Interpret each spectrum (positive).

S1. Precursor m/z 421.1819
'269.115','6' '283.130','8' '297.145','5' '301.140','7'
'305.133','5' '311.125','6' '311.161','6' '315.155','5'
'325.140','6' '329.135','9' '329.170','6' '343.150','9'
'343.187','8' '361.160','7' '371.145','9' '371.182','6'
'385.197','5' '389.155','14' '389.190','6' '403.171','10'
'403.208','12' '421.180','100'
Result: Likely formula C22H28O8 ([M+H]+, ion C22H29O8+). (p = 0.85). Elutes at 7.5 min.
Peaks: 269.115 C17H17O3+ | 283.130 C18H19O3+ | 297.145 C19H21O3+ | 301.140 C18H21O4+ | 311.125 C19H19O4+ | 311.161 C20H23O3+ | 315.155 C19H23O4+ | 325.140 C20H21O4+ (C2H8O4 lost) | 329.135 C19H21O5+ (C3H8O3 lost) | 343.150 C20H23O5+ (C2H6O3 lost) | 343.187 C21H27O4+ (CH2O4 lost) | 361.160 C20H25O6+ (C2H4O2 lost) | 371.145 C21H23O6+ (CH6O2 lost) | 389.155 C21H25O7+ (CH4O lost) | 403.171 C22H27O7+ (H2O lost) | 421.180 precursor

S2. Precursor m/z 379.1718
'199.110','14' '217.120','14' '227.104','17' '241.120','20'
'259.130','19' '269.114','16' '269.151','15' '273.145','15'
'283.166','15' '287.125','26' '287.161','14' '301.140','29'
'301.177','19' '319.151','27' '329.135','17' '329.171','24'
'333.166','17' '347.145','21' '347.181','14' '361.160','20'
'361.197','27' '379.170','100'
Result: Likely formula C20H26O7 ([M+H]+, ion C20H27O7+). (p = 0.87). Elutes at 7.5 min.
Peaks: 199.110 C14H15O+ | 217.120 C14H17O2+ | 227.104 C15H15O2+ | 241.120 C16H17O2+ | 259.130 C16H19O3+ | 269.114 C17H17O3+ | 269.151 C18H21O2+ | 273.145 C17H21O3+ | 283.166 C19H23O2+ (CH4O5 lost) | 287.125 C17H19O4+ (C3H8O3 lost) | 287.161 C18H23O3+ (C2H4O4 lost) | 301.140 C18H21O4+ (C2H6O3 lost) | 301.177 C19H25O3+ (CH2O4 lost) | 319.151 C18H23O5+ (C2H4O2 lost) | 329.135 C19H21O5+ (CH6O2 lost) | 333.166 C19H25O5+ (CH2O2 lost) | 347.145 C19H23O6+ (CH4O lost) | 361.160 C20H25O6+ (H2O lost) | 379.170 precursor

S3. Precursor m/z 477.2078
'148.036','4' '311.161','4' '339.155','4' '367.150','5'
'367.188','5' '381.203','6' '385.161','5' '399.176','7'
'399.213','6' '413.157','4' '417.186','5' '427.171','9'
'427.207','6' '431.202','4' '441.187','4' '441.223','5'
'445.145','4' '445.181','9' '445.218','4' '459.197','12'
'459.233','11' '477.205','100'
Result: Likely formula C25H32O9 ([M+H]+, ion C25H33O9+). (p = 0.82). Elutes at 7.5 min.
Peaks: 311.161 C20H23O3+ | 339.155 C21H23O4+ | 367.150 C22H23O5+ | 385.161 C22H25O6+ (C3H8O3 lost) | 399.176 C23H27O6+ (C2H6O3 lost) | 399.213 C24H31O5+ (CH2O4 lost) | 417.186 C23H29O7+ (C2H4O2 lost) | 427.171 C24H27O7+ (CH6O2 lost) | 431.202 C24H31O7+ (CH2O2 lost) | 441.187 C25H29O7+ (2 H2O lost) | 445.181 C24H29O8+ (CH4O lost) | 459.197 C25H31O8+ (H2O lost) | 477.205 precursor

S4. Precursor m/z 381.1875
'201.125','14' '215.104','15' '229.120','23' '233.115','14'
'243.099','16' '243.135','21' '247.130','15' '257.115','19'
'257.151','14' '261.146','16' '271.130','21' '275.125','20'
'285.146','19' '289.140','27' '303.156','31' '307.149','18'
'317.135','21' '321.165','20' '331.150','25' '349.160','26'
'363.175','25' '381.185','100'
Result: Likely formula C20H28O7 ([M+H]+, ion C20H29O7+). (p = 0.89). Elutes at 7.7 min.
Peaks: 201.125 C14H17O+ | 215.104 C14H15O2+ | 229.120 C15H17O2+ | 233.115 C14H17O3+ | 243.135 C16H19O2+ | 247.130 C15H19O3+ | 257.151 C17H21O2+ | 261.146 C16H21O3+ | 271.130 C17H19O3+ | 275.125 C16H19O4+ | 285.146 C18H21O3+ (C2H8O4 lost) | 289.140 C17H21O4+ (C3H8O3 lost) | 303.156 C18H23O4+ (C2H6O3 lost) | 317.135 C18H21O5+ (C2H8O2 lost) | 331.150 C19H23O5+ (CH6O2 lost) | 349.160 C19H25O6+ (CH4O lost) | 363.175 C20H27O6+ (H2O lost) | 381.185 precursor

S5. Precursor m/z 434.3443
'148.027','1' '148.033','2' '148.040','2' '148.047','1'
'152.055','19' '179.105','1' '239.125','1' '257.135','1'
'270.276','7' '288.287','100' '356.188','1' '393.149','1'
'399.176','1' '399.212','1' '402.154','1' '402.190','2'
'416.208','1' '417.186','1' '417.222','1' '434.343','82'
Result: Losses from the precursor: C6H10O4 to 288.287. Ranked ion formulas (unconfirmed): C23H48NO6+ (38% of fragment height). Elutes at 7.8 min.

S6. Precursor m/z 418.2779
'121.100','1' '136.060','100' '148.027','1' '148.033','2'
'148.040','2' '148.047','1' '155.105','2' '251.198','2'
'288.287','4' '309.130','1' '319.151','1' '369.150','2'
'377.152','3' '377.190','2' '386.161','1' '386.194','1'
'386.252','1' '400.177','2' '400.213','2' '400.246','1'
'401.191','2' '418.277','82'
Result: Low-mass fragments fit 136.060 C5H6N5+. Commonly read as 136.060 (protonated adenine), though other structures fit. Ranked ion formulas (unconfirmed): C22H36N5O3+ (43% of fragment height). Elutes at 7.8 min.

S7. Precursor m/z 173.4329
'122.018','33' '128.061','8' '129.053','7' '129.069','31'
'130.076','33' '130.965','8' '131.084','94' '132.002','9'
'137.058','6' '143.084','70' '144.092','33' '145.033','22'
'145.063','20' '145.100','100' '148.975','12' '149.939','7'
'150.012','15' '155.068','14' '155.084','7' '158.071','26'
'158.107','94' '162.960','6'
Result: Unassigned. Elutes at 7.9 min.

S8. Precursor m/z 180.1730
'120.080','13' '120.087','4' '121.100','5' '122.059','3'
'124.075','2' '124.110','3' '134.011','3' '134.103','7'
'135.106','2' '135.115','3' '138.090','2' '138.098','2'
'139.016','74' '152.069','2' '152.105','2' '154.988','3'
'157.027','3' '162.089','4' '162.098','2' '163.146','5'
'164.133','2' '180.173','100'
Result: Ion formula probably C12H22N+. Another ion of the same compound would help confirm this. Elutes at 8.0 min.

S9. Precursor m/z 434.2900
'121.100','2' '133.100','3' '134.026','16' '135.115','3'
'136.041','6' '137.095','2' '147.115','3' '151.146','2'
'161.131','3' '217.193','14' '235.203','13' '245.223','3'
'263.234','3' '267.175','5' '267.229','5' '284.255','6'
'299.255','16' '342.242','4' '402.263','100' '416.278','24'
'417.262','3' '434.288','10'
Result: Ion formula probably C22H44NO5S+. (p = 0.62). Elutes at 8.5 min.
Peaks: 134.026 C4H8NO2S+ | 136.041 C4H10NO2S+ | 217.193 C16H25+ | 235.203 C16H27O+ | 267.229 C17H31O2+ | 284.255 C17H34NO2+ | 299.255 C18H35O3+ | 342.242 C19H36NO2S+ (C3H8O3 lost) | 402.263 C21H40NO4S+ (CH4O lost) | 416.278 C22H42NO4S+ (H2O lost) | 434.288 precursor

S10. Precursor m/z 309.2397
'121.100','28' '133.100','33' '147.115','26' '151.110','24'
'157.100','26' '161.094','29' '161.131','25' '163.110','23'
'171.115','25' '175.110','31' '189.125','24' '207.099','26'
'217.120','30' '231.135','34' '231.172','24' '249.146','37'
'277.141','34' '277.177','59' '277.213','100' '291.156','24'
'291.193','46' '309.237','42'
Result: Ion formula probably C19H33O3+. Elutes at 8.5 min.

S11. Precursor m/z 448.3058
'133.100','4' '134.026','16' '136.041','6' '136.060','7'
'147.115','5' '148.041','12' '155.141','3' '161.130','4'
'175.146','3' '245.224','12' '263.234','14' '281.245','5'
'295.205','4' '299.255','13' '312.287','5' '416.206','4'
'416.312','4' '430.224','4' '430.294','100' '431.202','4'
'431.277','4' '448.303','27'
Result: Losses from the precursor: H2O to 430.294. Low-mass fragments fit 147.115 C11H15+, 136.060 C5H6N5+. Ranked ion formulas (unconfirmed): C23H46NO5S+ (78% of fragment height). Elutes at 8.6 min.

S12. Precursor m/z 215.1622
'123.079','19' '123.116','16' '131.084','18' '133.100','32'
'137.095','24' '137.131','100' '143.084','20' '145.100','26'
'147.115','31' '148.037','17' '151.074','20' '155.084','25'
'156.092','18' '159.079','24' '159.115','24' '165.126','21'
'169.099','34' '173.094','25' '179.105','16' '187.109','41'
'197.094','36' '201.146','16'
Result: Ion formula probably C12H23O3+. The call may need more than this one scan. Elutes at 8.6 min.

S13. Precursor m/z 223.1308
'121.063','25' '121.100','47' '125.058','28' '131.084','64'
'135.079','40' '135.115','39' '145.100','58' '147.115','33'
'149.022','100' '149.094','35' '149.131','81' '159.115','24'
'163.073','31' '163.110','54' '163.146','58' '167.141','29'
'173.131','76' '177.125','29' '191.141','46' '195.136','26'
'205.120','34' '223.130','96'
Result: The ion is C13H19O3+. May be an in-source fragment. (p = 1.00). Elutes at 8.7 min.
Peaks: 121.063 C8H9O+ | 121.100 C9H13+ | 125.058 C7H9O2+ (C6H10O lost) | 131.084 C10H11+ (C3H8O3 lost) | 135.079 C9H11O+ (C4H8O2 lost) | 135.115 C10H15+ (C3H4O3 lost) | 145.100 C11H13+ (C2H6O3 lost) | 147.115 C11H15+ (C2H4O3 lost) | 149.094 C10H13O+ (C3H6O2 lost) | 149.131 C11H17+ (C2H2O3 lost) | 159.115 C12H15+ (CH2O2 + H2O lost) | 163.073 C10H11O2+ (C3H8O lost) | 163.110 C11H15O+ (C2H4O2 lost) | 167.141 C11H19O+ (C2O2 lost) | 177.125 C12H17O+ (CH2O2 lost) | 195.136 C12H19O2+ (CO lost) | 205.120 C13H17O2+ (H2O lost) | 223.130 precursor

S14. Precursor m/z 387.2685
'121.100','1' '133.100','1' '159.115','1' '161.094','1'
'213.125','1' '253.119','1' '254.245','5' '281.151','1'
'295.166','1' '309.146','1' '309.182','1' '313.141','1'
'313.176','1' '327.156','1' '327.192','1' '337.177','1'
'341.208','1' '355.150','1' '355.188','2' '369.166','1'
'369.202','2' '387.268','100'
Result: Low-mass fragments fit 159.115 C12H15+, 133.100 C10H13+, 121.100 C9H13+. Elutes at 8.7 min.

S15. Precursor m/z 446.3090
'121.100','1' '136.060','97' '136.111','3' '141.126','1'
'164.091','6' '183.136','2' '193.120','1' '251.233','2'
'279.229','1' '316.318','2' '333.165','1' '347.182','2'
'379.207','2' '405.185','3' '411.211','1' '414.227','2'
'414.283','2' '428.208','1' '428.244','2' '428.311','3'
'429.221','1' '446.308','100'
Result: Low-mass fragments fit 164.091 C7H10N5+, 136.060 C5H6N5+. Commonly read as 136.060 (protonated adenine), though other structures fit. Ranked ion formulas (unconfirmed): C24H40N5O3+ (62% of fragment height). Elutes at 8.7 min.

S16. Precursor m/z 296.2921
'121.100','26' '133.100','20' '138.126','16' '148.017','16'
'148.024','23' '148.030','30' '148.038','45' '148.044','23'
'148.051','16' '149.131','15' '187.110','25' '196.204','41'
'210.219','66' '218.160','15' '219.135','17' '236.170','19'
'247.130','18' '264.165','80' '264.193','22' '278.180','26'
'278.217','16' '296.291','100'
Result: The ion is C19H38NO+. This scan alone may not settle the call. Elutes at 8.8 min.

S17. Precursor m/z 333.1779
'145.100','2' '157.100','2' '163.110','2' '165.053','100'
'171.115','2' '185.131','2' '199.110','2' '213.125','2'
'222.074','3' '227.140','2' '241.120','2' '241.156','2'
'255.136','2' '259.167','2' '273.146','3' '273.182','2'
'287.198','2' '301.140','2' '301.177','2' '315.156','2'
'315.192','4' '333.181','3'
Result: [M+H]+ of C18H24N2O4; probably Isoxaben, CCC(C)(CC)c1cc(NC(=O)c2c(OC)cccc2OC)on1 or a near isomer. (p = 0.83). Elutes at 8.8 min.
Candidates for C18H24N2O4 [M+H]+, with the chance of each: Isoxaben, CCC(C)(CC)c1cc(NC(=O)c2c(OC)cccc2OC)on1 18% | other 82%
Peaks: 165.053 C9H9O3+ | 333.181 precursor

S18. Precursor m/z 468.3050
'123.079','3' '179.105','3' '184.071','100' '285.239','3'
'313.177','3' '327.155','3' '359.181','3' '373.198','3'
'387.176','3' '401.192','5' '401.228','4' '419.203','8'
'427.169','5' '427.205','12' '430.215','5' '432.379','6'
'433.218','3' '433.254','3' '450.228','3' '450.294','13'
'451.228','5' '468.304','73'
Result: Ion formula probably C22H47NO7P+. (p = 0.85). Elutes at 8.9 min.
Peaks: 184.071 C5H15NO4P+ | 450.294 C22H45NO6P+ (H2O lost) | 468.304 precursor

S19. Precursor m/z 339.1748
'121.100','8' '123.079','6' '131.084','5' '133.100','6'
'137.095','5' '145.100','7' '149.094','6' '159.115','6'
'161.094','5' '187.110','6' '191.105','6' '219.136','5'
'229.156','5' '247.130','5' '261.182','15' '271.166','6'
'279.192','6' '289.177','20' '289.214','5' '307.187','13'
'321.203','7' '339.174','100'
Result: Ion formula probably C16H28NaO6+. Another ion of the same compound would help confirm this. (p = 0.83). Elutes at 8.9 min.
Peaks: 121.100 C9H13+ | 123.079 C8H11O+ | 131.084 C10H11+ | 133.100 C10H13+ | 137.095 C9H13O+ | 145.100 C11H13+ | 149.094 C10H13O+ | 159.115 C12H15+ | 161.094 C11H13O+ | 187.110 C13H15O+ | 219.136 C14H19O2+ | 247.130 C15H19O3+ (CH9NaO3 lost) | 339.174 precursor

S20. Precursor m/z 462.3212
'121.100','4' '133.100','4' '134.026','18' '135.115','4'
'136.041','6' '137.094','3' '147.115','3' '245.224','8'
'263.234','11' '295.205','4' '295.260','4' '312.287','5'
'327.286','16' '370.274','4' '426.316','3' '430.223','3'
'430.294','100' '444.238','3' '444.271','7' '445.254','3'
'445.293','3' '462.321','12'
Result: Likely formula C24H47NO5S ([M+H]+, ion C24H48NO5S+). (p = 0.85). Elutes at 9.0 min.
Peaks: 133.100 C10H13+ | 134.026 C4H8NO2S+ | 136.041 C4H10NO2S+ | 245.224 C18H29+ | 263.234 C18H31O+ | 312.287 C19H38NO2+ | 327.286 C20H39O3+ | 430.294 C23H44NO4S+ (CH4O lost) | 462.321 precursor

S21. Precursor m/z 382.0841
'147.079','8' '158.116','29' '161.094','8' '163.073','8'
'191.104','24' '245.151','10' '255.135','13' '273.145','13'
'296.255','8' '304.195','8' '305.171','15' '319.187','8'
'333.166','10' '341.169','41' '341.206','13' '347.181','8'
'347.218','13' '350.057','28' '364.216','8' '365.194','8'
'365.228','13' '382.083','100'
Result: Losses from the precursor: CH4O to 350.057. Low-mass fragments fit 161.094 C11H13O+, 158.116 C8H16NO2+, 147.079 C10H11O+. Elutes at 9.0 min.

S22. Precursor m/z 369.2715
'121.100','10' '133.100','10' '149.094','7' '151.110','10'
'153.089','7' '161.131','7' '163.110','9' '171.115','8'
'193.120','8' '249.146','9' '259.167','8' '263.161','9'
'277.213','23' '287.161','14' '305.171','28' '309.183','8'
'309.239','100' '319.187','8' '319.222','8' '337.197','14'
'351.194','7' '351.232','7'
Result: Low-mass fragments fit 163.110 C11H15O+, 161.131 C12H17+, 153.089 C9H13O2+, 151.110 C10H15O+, 149.094 C10H13O+, 133.100 C10H13+, 121.100 C9H13+. Ranked ion formulas (unconfirmed): C20H37N2O4+ (58% of fragment height). Elutes at 9.1 min.

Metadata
Listed for the study as a whole: Synechococcus, environmental samples
MS platform: Orbitrap Fusion
Preparation in this study: Solid-phase extraction (PPL) of marine DOM; LC-MS/MS in positive mode on an Orbitrap Fusion.
Run details: method: positive mode MS2, Orbitrap Fusion; material: algal extract diluted in marine DOM
Dataset: DOM Interlab-LCMS 2021 - lab20
